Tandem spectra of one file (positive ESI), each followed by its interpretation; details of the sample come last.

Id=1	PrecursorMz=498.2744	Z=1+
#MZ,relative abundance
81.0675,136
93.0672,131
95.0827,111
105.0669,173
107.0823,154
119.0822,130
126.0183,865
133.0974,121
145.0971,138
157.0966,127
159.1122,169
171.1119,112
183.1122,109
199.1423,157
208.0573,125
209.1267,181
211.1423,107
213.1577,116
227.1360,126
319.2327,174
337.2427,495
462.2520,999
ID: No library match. Formula: undetermined. Precursor loses 2 H2O to 462.2520. Fragments with one fitting formula: 145.0971 C6H13N2O2+, 133.0974 C5H13N2O2+, 126.0183 C5H4NO3+. RT 297 s.

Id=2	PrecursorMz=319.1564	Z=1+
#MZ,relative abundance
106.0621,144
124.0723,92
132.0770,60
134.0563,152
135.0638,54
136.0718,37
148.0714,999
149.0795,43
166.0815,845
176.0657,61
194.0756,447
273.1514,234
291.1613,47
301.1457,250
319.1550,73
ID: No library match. Formula: undetermined. Precursor loses H2O to 301.1457, CH2O2 to 273.1514. RT 302 s.

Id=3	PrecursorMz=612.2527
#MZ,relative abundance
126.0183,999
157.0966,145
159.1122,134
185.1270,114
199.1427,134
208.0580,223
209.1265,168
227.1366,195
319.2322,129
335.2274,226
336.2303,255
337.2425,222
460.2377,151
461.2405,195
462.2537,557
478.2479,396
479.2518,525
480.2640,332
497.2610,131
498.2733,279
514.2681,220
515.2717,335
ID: Tentative composition C26H46NO11S2+. Another ion of the same compound would help confirm this. RT 299 s.
Peak assignments: m/z 126.0183 C5H4NO3+; m/z 319.2322 C20H33NS+•; m/z 335.2274 C20H33NOS+•; m/z 336.2303 C20H32O4+•; m/z 337.2425 C20H35NOS+•; m/z 478.2479 C22H40NO8S+; m/z 479.2518 C25H37NO8+•; m/z 480.2640 C22H42NO8S+; m/z 497.2610 C23H45O7S2+; m/z 498.2733 C22H44NO9S+; m/z 514.2681 C22H44NO10S+; m/z 515.2717 C25H41NO10+•

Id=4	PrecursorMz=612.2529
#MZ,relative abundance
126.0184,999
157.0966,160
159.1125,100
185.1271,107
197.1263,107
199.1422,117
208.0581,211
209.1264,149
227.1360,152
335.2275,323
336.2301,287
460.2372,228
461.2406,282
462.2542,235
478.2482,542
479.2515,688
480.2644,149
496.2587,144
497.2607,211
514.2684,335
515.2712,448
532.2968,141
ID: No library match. Formula: undetermined. Precursor loses SO3 to 532.2968. Fragments with one fitting formula: 159.1125 C7H15N2O2+, 126.0184 C5H4NO3+. RT 296 s.

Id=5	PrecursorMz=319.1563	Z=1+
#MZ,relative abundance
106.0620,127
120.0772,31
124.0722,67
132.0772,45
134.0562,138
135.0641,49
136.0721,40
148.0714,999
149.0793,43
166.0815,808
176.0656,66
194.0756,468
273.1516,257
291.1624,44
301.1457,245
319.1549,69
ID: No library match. Formula: undetermined. Precursor loses H2O to 301.1457, CH2O2 to 273.1516. RT 299 s.

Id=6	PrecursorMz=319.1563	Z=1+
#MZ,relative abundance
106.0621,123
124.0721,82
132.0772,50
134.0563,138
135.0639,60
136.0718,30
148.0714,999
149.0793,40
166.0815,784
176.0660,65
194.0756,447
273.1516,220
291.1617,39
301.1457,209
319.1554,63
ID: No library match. Formula: undetermined. Precursor loses H2O to 301.1457, CH2O2 to 273.1516. RT 295 s.

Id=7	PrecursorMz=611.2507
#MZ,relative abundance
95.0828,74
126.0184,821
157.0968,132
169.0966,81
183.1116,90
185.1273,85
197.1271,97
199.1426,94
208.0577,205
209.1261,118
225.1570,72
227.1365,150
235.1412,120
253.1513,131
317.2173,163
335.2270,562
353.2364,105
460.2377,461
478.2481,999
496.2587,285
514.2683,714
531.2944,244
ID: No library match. Formula: undetermined. Precursor loses SO3 to 531.2944. Fragments with one fitting formula: 157.0968 C7H13N2O2+, 126.0184 C5H4NO3+. RT 292 s.

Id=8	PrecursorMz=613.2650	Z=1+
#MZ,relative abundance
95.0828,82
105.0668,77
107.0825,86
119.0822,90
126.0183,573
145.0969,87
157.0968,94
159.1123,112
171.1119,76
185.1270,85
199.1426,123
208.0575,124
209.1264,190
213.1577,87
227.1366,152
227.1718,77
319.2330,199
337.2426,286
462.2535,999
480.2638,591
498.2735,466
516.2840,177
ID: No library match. Formula: undetermined. Fragments with one fitting formula: 157.0968 C7H13N2O2+, 145.0969 C6H13N2O2+, 126.0183 C5H4NO3+. RT 301 s.

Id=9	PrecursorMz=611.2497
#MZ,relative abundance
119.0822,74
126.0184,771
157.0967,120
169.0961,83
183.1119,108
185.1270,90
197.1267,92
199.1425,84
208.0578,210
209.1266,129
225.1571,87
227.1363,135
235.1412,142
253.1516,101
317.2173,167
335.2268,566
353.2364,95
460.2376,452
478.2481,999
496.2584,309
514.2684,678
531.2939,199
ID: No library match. Formula: undetermined. Precursor loses SO3 to 531.2939. Fragments with one fitting formula: 126.0184 C5H4NO3+. RT 302 s.

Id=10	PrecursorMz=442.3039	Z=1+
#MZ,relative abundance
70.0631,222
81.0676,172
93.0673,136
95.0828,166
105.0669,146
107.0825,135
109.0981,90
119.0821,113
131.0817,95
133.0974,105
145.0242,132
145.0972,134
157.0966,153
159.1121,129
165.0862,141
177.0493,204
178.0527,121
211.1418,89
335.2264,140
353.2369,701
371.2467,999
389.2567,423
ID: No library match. Formula: undetermined. Fragments with one fitting formula: 145.0972 C6H13N2O2+, 133.0974 C5H13N2O2+, 131.0817 C5H11N2O2+. RT 302 s.

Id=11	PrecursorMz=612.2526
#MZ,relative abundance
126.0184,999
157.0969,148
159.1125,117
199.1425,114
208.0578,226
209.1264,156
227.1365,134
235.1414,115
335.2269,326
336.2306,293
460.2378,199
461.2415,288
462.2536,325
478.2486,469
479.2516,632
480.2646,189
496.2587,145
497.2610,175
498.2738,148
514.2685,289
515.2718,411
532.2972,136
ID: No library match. Formula: undetermined. Fragments with one fitting formula: 159.1125 C7H15N2O2+, 157.0969 C7H13N2O2+, 126.0184 C5H4NO3+. RT 292 s.

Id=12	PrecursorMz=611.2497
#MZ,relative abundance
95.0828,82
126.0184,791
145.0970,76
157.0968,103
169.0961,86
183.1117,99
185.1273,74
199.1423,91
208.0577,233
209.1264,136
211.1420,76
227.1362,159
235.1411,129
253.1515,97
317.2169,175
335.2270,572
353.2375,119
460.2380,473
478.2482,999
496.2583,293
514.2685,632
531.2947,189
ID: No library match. Formula: undetermined. Fragments with one fitting formula: 157.0968 C7H13N2O2+, 145.0970 C6H13N2O2+, 126.0184 C5H4NO3+. RT 299 s.

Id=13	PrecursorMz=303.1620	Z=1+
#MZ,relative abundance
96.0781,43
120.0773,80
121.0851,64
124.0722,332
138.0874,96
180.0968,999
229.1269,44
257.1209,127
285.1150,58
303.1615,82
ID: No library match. Formula: undetermined. Precursor loses C2H6O to 257.1209. Fragments with one fitting formula: 121.0851 C5H13O3+. RT 293 s.

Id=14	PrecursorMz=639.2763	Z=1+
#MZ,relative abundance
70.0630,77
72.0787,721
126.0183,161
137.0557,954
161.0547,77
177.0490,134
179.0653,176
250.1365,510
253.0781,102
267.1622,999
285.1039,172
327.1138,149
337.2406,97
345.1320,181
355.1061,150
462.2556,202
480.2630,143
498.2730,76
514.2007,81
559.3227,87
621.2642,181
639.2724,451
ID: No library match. Formula: undetermined. Precursor loses H2O to 621.2642. Fragments with one fitting formula: 126.0183 C5H4NO3+. RT 300 s.

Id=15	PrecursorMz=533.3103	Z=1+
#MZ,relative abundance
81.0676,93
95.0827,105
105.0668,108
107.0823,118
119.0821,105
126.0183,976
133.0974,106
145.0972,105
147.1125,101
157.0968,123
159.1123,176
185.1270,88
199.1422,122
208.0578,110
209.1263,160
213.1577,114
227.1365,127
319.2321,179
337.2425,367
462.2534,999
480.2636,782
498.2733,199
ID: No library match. Formula: undetermined. Precursor loses H2O + NH3 to 498.2733. Fragments with one fitting formula: 157.0968 C7H13N2O2+, 147.1125 C6H15N2O2+, 145.0972 C6H13N2O2+, 133.0974 C5H13N2O2+, 126.0183 C5H4NO3+. RT 297 s.

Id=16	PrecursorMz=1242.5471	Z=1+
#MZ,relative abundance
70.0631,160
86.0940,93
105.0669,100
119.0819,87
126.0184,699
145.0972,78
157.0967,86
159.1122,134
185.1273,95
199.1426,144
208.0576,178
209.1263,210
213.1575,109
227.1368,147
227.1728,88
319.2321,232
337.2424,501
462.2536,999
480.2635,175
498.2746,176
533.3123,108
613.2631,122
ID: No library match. Formula: undetermined. Fragments with one fitting formula: 145.0972 C6H13N2O2+, 126.0184 C5H4NO3+. RT 300 s.

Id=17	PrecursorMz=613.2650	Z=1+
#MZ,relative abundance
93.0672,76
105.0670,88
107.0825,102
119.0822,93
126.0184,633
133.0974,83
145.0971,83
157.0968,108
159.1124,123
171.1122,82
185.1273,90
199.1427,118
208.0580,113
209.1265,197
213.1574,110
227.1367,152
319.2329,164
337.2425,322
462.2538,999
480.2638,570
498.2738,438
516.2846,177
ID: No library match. Formula: undetermined. Fragments with one fitting formula: 157.0968 C7H13N2O2+, 145.0971 C6H13N2O2+, 133.0974 C5H13N2O2+, 126.0184 C5H4NO3+. RT 294 s.

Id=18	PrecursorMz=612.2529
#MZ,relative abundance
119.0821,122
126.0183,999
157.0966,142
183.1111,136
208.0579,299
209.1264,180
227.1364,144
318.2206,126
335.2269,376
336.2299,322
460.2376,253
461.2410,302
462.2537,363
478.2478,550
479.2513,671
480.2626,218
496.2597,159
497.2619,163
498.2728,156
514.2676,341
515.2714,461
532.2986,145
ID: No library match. Formula: undetermined. Fragments with one fitting formula: 126.0183 C5H4NO3+. RT 303 s.

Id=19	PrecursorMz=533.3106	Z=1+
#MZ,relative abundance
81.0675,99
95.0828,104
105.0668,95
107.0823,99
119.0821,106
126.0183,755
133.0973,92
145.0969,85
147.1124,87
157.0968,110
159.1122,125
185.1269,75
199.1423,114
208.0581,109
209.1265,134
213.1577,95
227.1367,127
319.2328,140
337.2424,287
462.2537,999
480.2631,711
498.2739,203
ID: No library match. Formula: undetermined. Precursor loses H2O + NH3 to 498.2739. Fragments with one fitting formula: 157.0968 C7H13N2O2+, 147.1124 C6H15N2O2+, 145.0969 C6H13N2O2+, 133.0973 C5H13N2O2+, 126.0183 C5H4NO3+. RT 301 s.

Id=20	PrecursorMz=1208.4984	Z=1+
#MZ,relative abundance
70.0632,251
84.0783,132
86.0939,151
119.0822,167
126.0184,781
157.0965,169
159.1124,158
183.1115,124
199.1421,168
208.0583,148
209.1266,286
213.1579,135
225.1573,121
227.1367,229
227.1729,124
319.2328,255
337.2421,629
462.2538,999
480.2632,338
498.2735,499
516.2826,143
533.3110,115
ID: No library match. Formula: undetermined. Fragments with one fitting formula: 159.1124 C7H15N2O2+, 126.0184 C5H4NO3+. RT 294 s.

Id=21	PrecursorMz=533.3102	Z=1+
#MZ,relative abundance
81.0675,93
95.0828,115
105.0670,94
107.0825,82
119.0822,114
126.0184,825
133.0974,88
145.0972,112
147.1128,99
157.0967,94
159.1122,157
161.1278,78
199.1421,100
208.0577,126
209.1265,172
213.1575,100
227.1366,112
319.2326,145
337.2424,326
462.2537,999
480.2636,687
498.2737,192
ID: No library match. Formula: undetermined. Precursor loses H2O + NH3 to 498.2737. Fragments with one fitting formula: 147.1128 C6H15N2O2+, 145.0972 C6H13N2O2+, 133.0974 C5H13N2O2+, 126.0184 C5H4NO3+. RT 293 s.

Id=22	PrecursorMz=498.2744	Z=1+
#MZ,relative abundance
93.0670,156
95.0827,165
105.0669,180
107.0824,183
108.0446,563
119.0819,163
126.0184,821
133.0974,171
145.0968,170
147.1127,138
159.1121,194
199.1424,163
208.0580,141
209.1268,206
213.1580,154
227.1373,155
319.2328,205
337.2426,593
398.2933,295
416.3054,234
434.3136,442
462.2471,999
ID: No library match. Formula: undetermined. Fragments with one fitting formula: 147.1127 C6H15N2O2+, 145.0968 C6H13N2O2+, 133.0974 C5H13N2O2+, 126.0184 C5H4NO3+, 119.0819 C4H11N2O2+, 108.0446 C6H6NO+. RT 301 s.

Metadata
Organism: Mus musculus
Acquired on: Q Exactive
Study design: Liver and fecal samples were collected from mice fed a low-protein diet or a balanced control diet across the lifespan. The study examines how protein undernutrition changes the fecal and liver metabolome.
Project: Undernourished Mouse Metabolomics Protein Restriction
